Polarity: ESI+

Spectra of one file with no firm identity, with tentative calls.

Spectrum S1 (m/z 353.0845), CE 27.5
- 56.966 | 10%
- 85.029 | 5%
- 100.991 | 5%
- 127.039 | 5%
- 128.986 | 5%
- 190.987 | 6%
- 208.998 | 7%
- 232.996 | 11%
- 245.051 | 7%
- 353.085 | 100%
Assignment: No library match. No confident formula. Fragments with one fitting formula: 127.039 C6H7O3+, 85.029 C4H5O2+.

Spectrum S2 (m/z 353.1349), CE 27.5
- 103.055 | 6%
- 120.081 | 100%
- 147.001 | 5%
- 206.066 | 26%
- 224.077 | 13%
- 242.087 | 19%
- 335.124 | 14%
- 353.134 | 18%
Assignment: Tentative composition C16H21N2O7+. This spectrum alone may not be enough to confirm it.

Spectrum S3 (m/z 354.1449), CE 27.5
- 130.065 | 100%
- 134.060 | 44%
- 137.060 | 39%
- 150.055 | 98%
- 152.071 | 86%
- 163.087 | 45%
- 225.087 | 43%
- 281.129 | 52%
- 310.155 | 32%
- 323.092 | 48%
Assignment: Peaks explained: 281.129 C17H17N2O2+, 163.087 C9H11N2O+, 152.071 C8H10NO2+, 150.055 C8H8NO2+, 134.060 C8H8NO+, 130.065 C9H8N+. Ion C19H20N3O4+, likely [M+H]+ of C19H19N3O4; structure open.
Candidates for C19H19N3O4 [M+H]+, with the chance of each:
Cc1ncc(CO)c(C2NC(C(=O)O)Cc3c2[nH]c2ccccc32)c1O (0.44)
Cc1ncc(CO)c(C=NC(Cc2c[nH]c3ccccc23)C(=O)O)c1O (0.05)
something else (0.51)

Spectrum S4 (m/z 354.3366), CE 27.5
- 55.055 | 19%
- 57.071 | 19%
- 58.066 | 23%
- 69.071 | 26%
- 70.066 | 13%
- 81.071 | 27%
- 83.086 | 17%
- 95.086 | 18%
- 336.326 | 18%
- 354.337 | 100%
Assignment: Ion C22H44NO2+, likely [M+H]+ of C22H43NO2; structure open.

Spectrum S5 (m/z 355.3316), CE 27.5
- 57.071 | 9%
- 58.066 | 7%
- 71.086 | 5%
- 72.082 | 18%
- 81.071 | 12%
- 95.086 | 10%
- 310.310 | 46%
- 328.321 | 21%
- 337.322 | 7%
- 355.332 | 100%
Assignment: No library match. No confident formula. Mass differences fit H2O to 337.322, HCN to 328.321, CH3NO to 310.310. Fragments with one fitting formula: 95.086 C7H11+, 81.071 C6H9+.

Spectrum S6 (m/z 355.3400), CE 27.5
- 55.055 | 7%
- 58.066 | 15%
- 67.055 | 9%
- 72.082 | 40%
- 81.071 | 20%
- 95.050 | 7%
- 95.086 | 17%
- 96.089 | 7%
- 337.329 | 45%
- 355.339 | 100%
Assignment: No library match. No confident formula. Mass differences fit H2O to 337.329. Fragments with one fitting formula: 95.086 C7H11+, 95.050 C6H7O+, 81.071 C6H9+.

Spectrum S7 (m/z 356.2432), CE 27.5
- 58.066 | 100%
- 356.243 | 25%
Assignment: Tentative composition C19H34NO5+.

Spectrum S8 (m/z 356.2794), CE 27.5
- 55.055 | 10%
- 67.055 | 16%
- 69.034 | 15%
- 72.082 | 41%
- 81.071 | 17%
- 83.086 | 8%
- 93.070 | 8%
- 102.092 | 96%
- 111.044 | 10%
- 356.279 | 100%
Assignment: Main product ions: 102.092 C5H12NO+, 81.071 C6H9+, 72.082 C4H10N+, 67.055 C5H7+. Ion C20H38NO4+, likely [M+H]+ of C20H37NO4; structure open.

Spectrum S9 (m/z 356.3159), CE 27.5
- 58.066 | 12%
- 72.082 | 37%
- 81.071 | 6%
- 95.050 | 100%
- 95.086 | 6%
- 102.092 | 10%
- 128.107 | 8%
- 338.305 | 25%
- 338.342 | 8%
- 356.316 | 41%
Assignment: Fragments: 338.305 C21H40NO2+, 128.107 C7H14NO+, 102.092 C5H12NO+, 95.050 C6H7O+, 72.082 C4H10N+, 58.066 C3H8N+. Ion C21H42NO3+, likely [M+H]+ of C21H41NO3; structure open.

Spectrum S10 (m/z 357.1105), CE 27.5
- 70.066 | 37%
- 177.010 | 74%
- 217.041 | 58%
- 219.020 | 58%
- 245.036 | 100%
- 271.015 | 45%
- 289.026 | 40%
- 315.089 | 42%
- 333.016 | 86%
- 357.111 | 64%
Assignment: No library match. No confident formula.

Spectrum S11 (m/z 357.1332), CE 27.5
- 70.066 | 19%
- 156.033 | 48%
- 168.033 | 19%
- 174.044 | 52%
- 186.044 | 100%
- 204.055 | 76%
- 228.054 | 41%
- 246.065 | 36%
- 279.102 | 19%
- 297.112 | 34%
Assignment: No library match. No confident formula. Mass differences fit C2H4O2 to 297.112.

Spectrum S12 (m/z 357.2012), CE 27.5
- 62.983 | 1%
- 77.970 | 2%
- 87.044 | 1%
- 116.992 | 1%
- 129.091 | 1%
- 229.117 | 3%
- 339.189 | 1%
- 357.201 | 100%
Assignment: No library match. No confident formula. Fragments with one fitting formula: 129.091 C7H13O2+, 87.044 C4H7O2+.

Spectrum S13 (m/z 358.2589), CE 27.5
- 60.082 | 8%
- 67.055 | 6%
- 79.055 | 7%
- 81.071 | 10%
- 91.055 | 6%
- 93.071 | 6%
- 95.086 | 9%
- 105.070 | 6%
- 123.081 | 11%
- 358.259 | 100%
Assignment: Tentative composition C19H36NO5+.

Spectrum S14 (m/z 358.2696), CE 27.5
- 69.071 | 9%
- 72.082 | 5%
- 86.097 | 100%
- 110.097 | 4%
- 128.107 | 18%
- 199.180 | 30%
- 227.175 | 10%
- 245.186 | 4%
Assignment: Ion C18H36N3O4+, likely [M+H]+ of C18H35N3O4; structure open.
Candidates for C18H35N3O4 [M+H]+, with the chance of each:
Leu-leu-leu, CC(C)CC(N)C(=O)NC(CC(C)C)C(=O)NC(CC(C)C)C(=O)O (0.15)
Ile-Ile-Ile, CCC(C)C(N)C(=O)NC(C(=O)NC(C(=O)O)C(C)CC)C(C)CC (0.04)
something else (0.81)

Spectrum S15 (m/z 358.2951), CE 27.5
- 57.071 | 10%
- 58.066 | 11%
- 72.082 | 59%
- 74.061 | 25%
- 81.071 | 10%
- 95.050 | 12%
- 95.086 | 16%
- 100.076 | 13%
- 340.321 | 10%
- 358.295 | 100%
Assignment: Tentative composition C20H40NO4+.

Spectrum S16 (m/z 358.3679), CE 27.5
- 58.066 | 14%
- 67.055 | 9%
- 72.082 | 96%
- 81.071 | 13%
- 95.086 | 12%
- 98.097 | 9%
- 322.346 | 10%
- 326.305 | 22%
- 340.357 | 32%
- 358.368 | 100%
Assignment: Tentative composition C22H48NO2+.

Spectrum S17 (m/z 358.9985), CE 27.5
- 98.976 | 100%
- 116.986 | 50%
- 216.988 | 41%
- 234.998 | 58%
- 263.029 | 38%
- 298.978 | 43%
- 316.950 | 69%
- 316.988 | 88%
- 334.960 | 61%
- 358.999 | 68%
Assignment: Likely inorganic or metal-containing ion.

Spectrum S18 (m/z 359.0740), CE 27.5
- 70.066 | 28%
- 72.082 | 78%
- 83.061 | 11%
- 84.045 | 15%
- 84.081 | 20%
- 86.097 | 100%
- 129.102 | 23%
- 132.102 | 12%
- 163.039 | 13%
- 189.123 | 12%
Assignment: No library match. No confident formula. Fragments with one fitting formula: 132.102 C6H14NO2+, 129.102 C6H13N2O+, 86.097 C5H12N+, 84.081 C5H10N+, 84.045 C4H6NO+. Possible markers: 86.097 (leucine or isoleucine immonium), 84.081 (lysine or pipecolate immonium).

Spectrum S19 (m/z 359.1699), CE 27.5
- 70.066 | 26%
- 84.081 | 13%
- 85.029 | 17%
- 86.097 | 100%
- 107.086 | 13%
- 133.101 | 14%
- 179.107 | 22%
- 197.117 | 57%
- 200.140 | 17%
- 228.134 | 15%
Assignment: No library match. No confident formula. Mass differences fit C6H10O5 to 197.117, C6H12O6 to 179.107. Fragments with one fitting formula: 133.101 C10H13+, 107.086 C8H11+, 86.097 C5H12N+, 85.029 C4H5O2+, 84.081 C5H10N+. Possible markers: 86.097 (leucine or isoleucine immonium).

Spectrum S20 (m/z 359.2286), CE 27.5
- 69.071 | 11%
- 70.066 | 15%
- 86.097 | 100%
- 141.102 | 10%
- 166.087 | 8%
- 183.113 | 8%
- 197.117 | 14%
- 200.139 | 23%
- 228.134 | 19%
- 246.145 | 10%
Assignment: Tentatively Leu-Asn-Ile, CCC(C)C(NC(=O)C(CC(N)=O)NC(=O)C(N)CC(C)C)C(=O)O or a related isomer (C16H30N4O5, [M+H]+).
Candidates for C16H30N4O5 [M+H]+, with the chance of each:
Leu-Asn-Ile, CCC(C)C(NC(=O)C(CC(N)=O)NC(=O)C(N)CC(C)C)C(=O)O (0.17)
Ile-Asn-Ile, CCC(C)C(N)C(=O)NC(CC(N)=O)C(=O)NC(C(=O)O)C(C)CC (0.12)
Ile-Asn-Leu, CCC(C)C(N)C(=O)NC(CC(N)=O)C(=O)NC(CC(C)C)C(=O)O (0.07)
Leu-Asn-Leu, CC(C)CC(N)C(=O)NC(CC(N)=O)C(=O)NC(CC(C)C)C(=O)O (0.06)
something else (0.58)

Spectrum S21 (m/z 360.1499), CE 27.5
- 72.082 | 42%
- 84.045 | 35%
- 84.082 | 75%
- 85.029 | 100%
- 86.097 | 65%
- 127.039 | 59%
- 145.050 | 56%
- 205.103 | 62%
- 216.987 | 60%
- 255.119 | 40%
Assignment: Tentative composition C12H26NO11+.

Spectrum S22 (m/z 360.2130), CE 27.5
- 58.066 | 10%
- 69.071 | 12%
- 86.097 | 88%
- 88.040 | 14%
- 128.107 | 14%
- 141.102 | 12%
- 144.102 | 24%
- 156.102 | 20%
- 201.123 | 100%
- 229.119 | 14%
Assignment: Tentatively Asp-Leu-Ile, CCC(C)C(NC(=O)C(CC(C)C)NC(=O)C(N)CC(=O)O)C(=O)O or a related isomer (C16H29N3O6, [M+H]+).

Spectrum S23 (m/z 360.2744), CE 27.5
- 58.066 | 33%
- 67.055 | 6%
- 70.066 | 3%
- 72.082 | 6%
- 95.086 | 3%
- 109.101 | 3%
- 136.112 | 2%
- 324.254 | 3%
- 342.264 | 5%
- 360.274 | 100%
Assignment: Ion C19H38NO5+, likely [M+H]+ of C19H37NO5; structure open.

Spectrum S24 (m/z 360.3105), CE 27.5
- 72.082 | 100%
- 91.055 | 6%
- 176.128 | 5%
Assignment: Fragment formulas: 176.128 C8H18NO3+, 91.055 C7H7+, 72.082 C4H10N+. Ion C20H42NO4+, likely [M+H]+ of C20H41NO4; structure open.

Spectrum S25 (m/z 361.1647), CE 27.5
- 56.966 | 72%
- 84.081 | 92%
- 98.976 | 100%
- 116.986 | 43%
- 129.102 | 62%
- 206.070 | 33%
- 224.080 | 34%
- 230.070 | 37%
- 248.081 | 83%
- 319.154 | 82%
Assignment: Probably not a sample metabolite as such: calcium adduct ion, CaC14H29N2O6+.

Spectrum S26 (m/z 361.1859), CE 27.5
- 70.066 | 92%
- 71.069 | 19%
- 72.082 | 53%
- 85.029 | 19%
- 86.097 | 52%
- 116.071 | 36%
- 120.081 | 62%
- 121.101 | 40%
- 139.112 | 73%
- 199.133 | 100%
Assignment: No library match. No confident formula. Mass differences fit C6H10O5 to 199.133. Fragments with one fitting formula: 139.112 C9H15O+, 121.101 C9H13+, 120.081 C8H10N+, 116.071 C5H10NO2+, 86.097 C5H12N+. Possible markers: 120.081 (phenylalanine immonium), 86.097 (leucine or isoleucine immonium).

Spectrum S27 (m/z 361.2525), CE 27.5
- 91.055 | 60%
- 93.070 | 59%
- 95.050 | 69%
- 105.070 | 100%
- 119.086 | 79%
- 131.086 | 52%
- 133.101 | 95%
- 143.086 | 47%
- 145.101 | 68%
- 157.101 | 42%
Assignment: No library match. Formula candidates: C26H33O+ 0.86. Fragments with one fitting formula: 145.101 C11H13+, 133.101 C10H13+, 119.086 C9H11+, 105.070 C8H9+, 95.050 C6H7O+.

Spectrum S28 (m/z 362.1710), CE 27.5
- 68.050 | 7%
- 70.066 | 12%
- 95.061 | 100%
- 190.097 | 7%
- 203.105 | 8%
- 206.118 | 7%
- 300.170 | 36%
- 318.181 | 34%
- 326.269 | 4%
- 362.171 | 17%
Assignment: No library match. Formula candidates: C18H24N3O5+ 0.63. The first would be C18H23N3O5 as [M+H]+. Mass differences fit CO2 to 318.181. Fragments with one fitting formula: 95.061 C5H7N2+.

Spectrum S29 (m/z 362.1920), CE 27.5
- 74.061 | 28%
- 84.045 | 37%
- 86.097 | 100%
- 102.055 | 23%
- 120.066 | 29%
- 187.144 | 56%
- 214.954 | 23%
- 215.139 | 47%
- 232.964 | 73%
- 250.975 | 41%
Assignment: Ion C15H28N3O7+, likely [M+H]+ of C15H27N3O7; structure open.
Candidates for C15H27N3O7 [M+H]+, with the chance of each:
Thr-Leu-Glu, CC(C)CC(NC(=O)C(N)C(C)O)C(=O)NC(CCC(=O)O)C(=O)O (0.07)
Thr-Ile-Glu, CCC(C)C(NC(=O)C(N)C(C)O)C(=O)NC(CCC(=O)O)C(=O)O (0.07)
Ile-Glu-Thr, CCC(C)C(N)C(=O)NC(CCC(=O)O)C(=O)NC(C(=O)O)C(C)O (0.05)
Glu-Ile-Thr, CCC(C)C(NC(=O)C(N)CCC(=O)O)C(=O)NC(C(=O)O)C(C)O (0.04)
something else (0.77)

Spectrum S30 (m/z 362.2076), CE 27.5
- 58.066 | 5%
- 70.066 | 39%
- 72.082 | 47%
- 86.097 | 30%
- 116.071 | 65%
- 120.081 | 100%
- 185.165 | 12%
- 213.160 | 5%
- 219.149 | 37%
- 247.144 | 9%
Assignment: Ion C19H28N3O4+, likely [M+H]+ of C19H27N3O4; structure open. Class: Carboxylic acids and derivatives.
Candidates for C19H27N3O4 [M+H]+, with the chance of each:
Val-Phe-Pro, CC(C)C(N)C(=O)NC(Cc1ccccc1)C(=O)N1CCCC1C(=O)O (0.43)
something else (0.57)
